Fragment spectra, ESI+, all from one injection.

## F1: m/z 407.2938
strong (>30%): 71.0855 [C5H11+] 154.0497 173.0959 [C12H13O+] 210.1123 211.1118 [C15H15O+] 237.1272 [C17H17O+] 367.2237 407.2937 [C28H39O2+ precursor]
medium (5-30%): 69.0699 [C5H9+] 81.0698 [C6H9+] 83.0854 [C6H11+] 95.0854 [C7H11+] 107.0854 [C8H11+] 109.1011 [C8H13+] 121.1010 123.0803 [C8H11O+] 168.0653 177.0520 225.1271 [C16H17O+] 239.1427 [C17H19O+] 263.1431 [C19H19O+] 265.1584 [C19H21O+] 293.1896 [C21H25O+] 305.1891 [C22H25O+] 307.2053 [C22H27O+] 319.2050 [C23H27O+] 335.1662 389.2833 [C28H37O+]
ID: Tentative composition C28H39O2+. This ion alone may not settle the call. tR 449 s.

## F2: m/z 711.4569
strong (>30%): 177.0519 [C8H10NaO3+] 367.2234 [C22H32NaO3+]
medium (5-30%): 368.2268
weak (<5%): 218.0783
ID: Tentative composition C44H64NaO6+. Class: Prenol lipids. tR 442 s.

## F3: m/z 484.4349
strong (>30%): 73.0284 [C3H5O2+] 283.2627 [C18H35O2+] 340.3203 [C21H42NO2+] 484.4353 [C29H58NO4+ precursor]
medium (5-30%): 59.0494 [C3H7O+] 62.0602 [C2H8NO+] 81.0698 [C6H9+] 85.0647 [C5H9O+] 102.0913 [C5H12NO+] 103.0752 [C5H11O2+] 123.1167 [C9H15+] 129.0908 [C7H13O2+] 300.2892 [C18H38NO2+] 341.3236
weak (<5%): 84.0807 [C5H10N+] 284.2661
ID: Tentative composition C29H58NO4+. tR 434 s.

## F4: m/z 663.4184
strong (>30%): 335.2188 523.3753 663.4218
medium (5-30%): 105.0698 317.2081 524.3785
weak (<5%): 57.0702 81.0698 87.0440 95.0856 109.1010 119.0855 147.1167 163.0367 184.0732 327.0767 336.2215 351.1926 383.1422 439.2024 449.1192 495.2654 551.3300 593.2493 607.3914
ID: Low-mass fragments fit 147.1167 C11H15+, 105.0698 C8H9+. Formula: undetermined. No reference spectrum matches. tR 437 s.

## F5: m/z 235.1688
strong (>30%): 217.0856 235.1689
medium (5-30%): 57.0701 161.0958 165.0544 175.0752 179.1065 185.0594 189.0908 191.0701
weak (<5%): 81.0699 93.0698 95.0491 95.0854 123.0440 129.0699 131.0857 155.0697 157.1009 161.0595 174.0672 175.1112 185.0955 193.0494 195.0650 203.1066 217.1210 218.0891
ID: Likely formula C15H22O2 ([M+H]+, ion C15H23O2+). tR 447 s.

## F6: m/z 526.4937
strong (>30%): 156.1381 [C9H18NO+] 184.1694 [C11H22NO+] 526.4937 [C31H64N3O3+ precursor]
medium (5-30%): 89.0596 413.1579
weak (<5%): 57.0700 [C4H9+] 69.0699 [C5H9+] 71.0855 [C5H11+] 72.0806 [C4H10N+] 83.0855 85.1010 127.1117 133.0859 157.1414 170.1539 [C10H20NO+] 177.1121 185.1732 200.1644 [C11H22NO2+] 326.3062 354.3369 [C22H44NO2+] 409.1274 411.1434 415.1677 485.2169 486.2173 503.2270 508.4856 509.4694
ID: Tentative composition C31H64N3O3+. A better scan would help confirm this. tR 444 s.

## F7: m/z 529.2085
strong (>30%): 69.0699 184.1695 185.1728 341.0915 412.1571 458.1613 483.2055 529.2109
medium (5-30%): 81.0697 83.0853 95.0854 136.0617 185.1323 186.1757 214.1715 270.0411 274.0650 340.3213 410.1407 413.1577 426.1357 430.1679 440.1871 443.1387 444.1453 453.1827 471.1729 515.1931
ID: Low-mass fragments fit 136.0617 C5H6N5+, 95.0854 C7H11+, 83.0853 C6H11+, 81.0697 C6H9+, 69.0699 C5H9+. Formula: undetermined. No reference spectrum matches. tR 439 s.

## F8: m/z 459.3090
strong (>30%): 69.0699 [C5H9+] 81.0698 [C6H9+] 83.0854 [C6H11+]
medium (5-30%): 55.0545 [C4H7+] 57.0701 [C4H9+] 71.0855 [C5H11+] 89.0596 93.0698 [C7H9+] 95.0855 [C7H11+] 97.1010 [C7H13+] 107.0853 [C8H11+] 109.0648 [C7H9O+] 109.1011 [C8H13+] 119.0855 [C9H11+] 121.0648 [C8H9O+] 121.1010 123.1166 [C9H15+] 127.0753 [C7H11O2+] 133.0857 133.1011 [C10H13+] 161.0956 [C11H13O+] 163.0754 [C10H11O2+] 165.0911 [C10H13O2+] 191.1062 [C12H15O2+] 315.1797 315.2313 [C21H31O2+] 441.3009 459.3096 [C28H43O5+ precursor]
ID: Likely formula C28H42O5 ([M+H]+, ion C28H43O5+). tR 436 s.
Structure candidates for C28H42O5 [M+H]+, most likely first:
Chaxine B, CC(C)C(C)C=CC(C)C1CCC2C(=CC(=O)OC3(C)CCC(O)CC3=O)C(=O)CCC21C (0.09)
CC(C)C(C)C=CC(C)C1CCC2C34CCC5C6OOC6CCC5(C)C3C(OO4)C(=O)C12C (0.06)
none of these (0.85)

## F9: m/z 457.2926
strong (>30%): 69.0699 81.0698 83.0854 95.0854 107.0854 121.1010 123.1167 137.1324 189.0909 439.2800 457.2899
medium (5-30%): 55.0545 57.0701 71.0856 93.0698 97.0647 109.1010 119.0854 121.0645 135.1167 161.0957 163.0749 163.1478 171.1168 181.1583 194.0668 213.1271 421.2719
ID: Neutral losses: 2 H2O to 421.2719. Formula candidates: C28H41O5+ (score 0.73, explains 90%); C21H46O8P+ (score 0.20, explains 96%). If C28H41O5+: fragment formulas: 421.2719 C28H37O3+, 213.1271 C15H17O+, 189.0909 C12H13O2+, 181.1583 C12H21O+, 171.1168 C13H15+, 163.1478 C12H19+, 163.0749 C10H11O2+, 161.0957 C11H13O+, 137.1324 C10H17+, 135.1167 C10H15+, 123.1167 C9H15+, 121.0645 C8H9O+, 119.0854 C9H11+, 109.1010 C8H13+, 107.0854 C8H11+, 97.0647 C6H9O+, 95.0854 C7H11+, 93.0698 C7H9+, 83.0854 C6H11+, 81.0698 C6H9+, 71.0856 C5H11+, 69.0699 C5H9+, 57.0701 C4H9+, 55.0545 C4H7+. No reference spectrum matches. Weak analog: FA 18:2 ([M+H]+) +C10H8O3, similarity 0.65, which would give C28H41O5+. tR 441 s.

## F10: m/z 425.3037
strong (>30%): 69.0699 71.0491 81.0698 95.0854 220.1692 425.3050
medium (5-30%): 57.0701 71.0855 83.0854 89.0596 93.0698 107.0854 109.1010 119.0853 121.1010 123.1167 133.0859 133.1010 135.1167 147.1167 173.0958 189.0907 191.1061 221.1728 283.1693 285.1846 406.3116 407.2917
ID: Low-mass fragments fit 147.1167 C11H15+, 135.1167 C10H15+, 133.1010 C10H13+, 133.0859 C6H13O3+, 123.1167 C9H15+, 119.0853 C9H11+, 109.1010 C8H13+, 107.0854 C8H11+, 95.0854 C7H11+, 93.0698 C7H9+, 89.0596 C4H9O2+, 83.0854 C6H11+, 81.0698 C6H9+, 71.0855 C5H11+, 71.0491 C4H7O+, 69.0699 C5H9+, 57.0701 C4H9+. Formula: undetermined. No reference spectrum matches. tR 441 s.

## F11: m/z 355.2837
strong (>30%): 67.0543 [C5H7+] 69.0699 [C5H9+] 81.0698 [C6H9+] 83.0854 [C6H11+] 95.0854 [C7H11+] 97.1011 [C7H13+] 109.1011 [C8H13+] 121.1011 123.1167 [C9H15+] 245.2261 [C18H29+] 263.2367 [C18H31O+] 337.2733 [C21H37O3+]
medium (5-30%): 55.0545 [C4H7+] 57.0701 [C4H9+] 79.0541 [C6H7+] 93.0698 [C7H9+] 107.0854 [C8H11+] 119.0854 [C9H11+] 133.1010 [C10H13+] 135.1167 [C10H15+] 137.1324 [C10H17+] 147.1166 [C11H15+] 149.1323 [C11H17+] 161.1323 [C12H17+] 163.1479 [C12H19+] 175.1479 [C13H19+] 214.1071 355.2820 [C21H39O4+ precursor]
ID: Likely formula C21H38O4 ([M+H]+, ion C21H39O4+). tR 449 s.

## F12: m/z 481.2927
strong (>30%): 481.2913 [C28H42NaO5+ precursor]
medium (5-30%): 355.2238 [C21H32NaO3+]
weak (<5%): 57.0702 [C4H9+] 58.0654 67.0542 [C5H7+] 69.0699 [C5H9+] 71.0855 [C5H11+] 81.0698 [C6H9+] 83.0854 [C6H11+] 89.0595 95.0490 [C6H7O+] 95.0854 [C7H11+] 107.0854 109.1012 [C8H13+] 121.1007 123.1168 133.0856 194.1172 343.2271 351.1908 356.2271 396.2490 413.1823 436.1974 440.1864 453.3073 463.2813 [C28H40NaO4+] 465.3774
ID: Likely formula C28H42O5 ([M+Na]+, ion C28H42NaO5+). A better scan would help confirm this. tR 440 s.
Structure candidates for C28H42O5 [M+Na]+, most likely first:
Chaxine B, CC(C)C(C)C=CC(C)C1CCC2C(=CC(=O)OC3(C)CCC(O)CC3=O)C(=O)CCC21C (0.16)
none of these (0.84)

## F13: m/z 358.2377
strong (>30%): 170.1173 [C9H16NO2+] 214.1070 340.2263 [C22H30NO2+] 358.2368 [C22H32NO3+ precursor]
medium (5-30%): 145.1010 [C11H13+] 163.1479 [C12H19+] 171.1167 [C13H15+] 182.1173 [C10H16NO2+] 189.1272 [C13H17O+] 196.0965 [C10H14NO3+] 196.1331 [C11H18NO2+] 215.1104 309.1842 [C21H25O2+] 341.2298
weak (<5%): 57.0701 95.0854 107.0854 119.0853 147.1166 [C11H15+] 159.1166 161.1322 168.1018 208.1329 252.1588 282.2426 283.1563 299.2002 330.2419
ID: The ion is C22H32NO3+. Possibly formed in the source. tR 443 s.

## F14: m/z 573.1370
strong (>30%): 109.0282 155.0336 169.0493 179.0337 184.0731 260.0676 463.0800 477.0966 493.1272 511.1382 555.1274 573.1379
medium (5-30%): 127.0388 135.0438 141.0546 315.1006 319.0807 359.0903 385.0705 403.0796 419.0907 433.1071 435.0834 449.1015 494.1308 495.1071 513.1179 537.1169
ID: Neutral losses: H2O to 555.1274, 2 H2O to 537.1169. Low-mass fragments fit 169.0493 C8H9O4+, 155.0336 C7H7O4+, 141.0546 C7H9O3+, 127.0388 C6H7O3+, 109.0282 C6H5O2+. Formula: undetermined. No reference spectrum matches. tR 445 s.

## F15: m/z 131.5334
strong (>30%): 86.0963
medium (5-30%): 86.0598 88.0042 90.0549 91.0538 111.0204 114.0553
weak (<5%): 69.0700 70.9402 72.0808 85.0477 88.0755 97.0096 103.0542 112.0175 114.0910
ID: Formula: undetermined. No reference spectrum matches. tR 449 s.

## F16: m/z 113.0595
strong (>30%): 69.0335 [C4H5O+] 113.0595 [C6H9O2+ precursor]
weak (<5%): 53.0025 67.0543 [C5H7+] 68.0495 69.0699 [C5H9+] 70.0287 70.0368 70.0652 71.0493 79.0542 95.0490 96.0078 96.0807 97.0648
ID: [M+H-H2O]+ of C6H10O3; best candidate, uncertain: (Hydroxyethyl)methacrylate, C=C(C)C(=O)OCCO. tR 443 s.
Structure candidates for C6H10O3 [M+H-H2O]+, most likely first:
(Hydroxyethyl)methacrylate, C=C(C)C(=O)OCCO (0.67)
none of these (0.33)

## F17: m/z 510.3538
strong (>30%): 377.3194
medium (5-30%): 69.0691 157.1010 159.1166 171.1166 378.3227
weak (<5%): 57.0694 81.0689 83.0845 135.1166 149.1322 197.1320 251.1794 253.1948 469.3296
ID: Low-mass fragments fit 171.1166 C13H15+, 159.1166 C12H15+, 157.1010 C12H13+. Formula candidates: C25H53NO7P+ (score 0.25, explains 74%). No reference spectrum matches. tR 442 s.

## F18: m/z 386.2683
strong (>30%): 170.1173 [C9H16NO2+] 214.1071 368.2577 [C24H34NO2+] 386.2675 [C24H36NO3+ precursor]
medium (5-30%): 95.0854 [C7H11+] 119.0854 [C9H11+] 173.1323 [C13H17+] 175.1479 [C13H19+] 182.1174 [C10H16NO2+] 189.1635 [C14H21+] 191.1792 [C14H23+] 196.0964 [C10H14NO3+] 196.1330 [C11H18NO2+] 199.1478 [C15H19+] 215.1105 311.1874 358.2736 [C23H36NO2+] 369.2610
weak (<5%): 107.0854 121.1010 135.1167 [C10H15+] 145.1011 147.1166 [C11H15+] 171.1205 174.1357 187.1474 212.1276 217.1584
ID: Likely formula C24H35NO3 ([M+H]+, ion C24H36NO3+). tR 440 s.

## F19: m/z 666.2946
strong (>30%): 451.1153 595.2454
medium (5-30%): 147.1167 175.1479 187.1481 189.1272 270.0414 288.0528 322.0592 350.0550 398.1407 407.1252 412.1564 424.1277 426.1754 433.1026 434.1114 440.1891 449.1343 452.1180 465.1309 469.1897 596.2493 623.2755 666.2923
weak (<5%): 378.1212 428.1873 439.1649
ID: Low-mass fragments fit 147.1167 C11H15+. Formula: undetermined. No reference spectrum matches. tR 441 s.

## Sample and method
Organism or sample type: Alternaria
Mass spectrometer: Q Exactive
Run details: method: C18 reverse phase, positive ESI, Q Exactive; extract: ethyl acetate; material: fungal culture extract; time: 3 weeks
Title: Chemical and Genetic Fungal Diversity
Keywords: LCMS, ALTERNARIA
Repository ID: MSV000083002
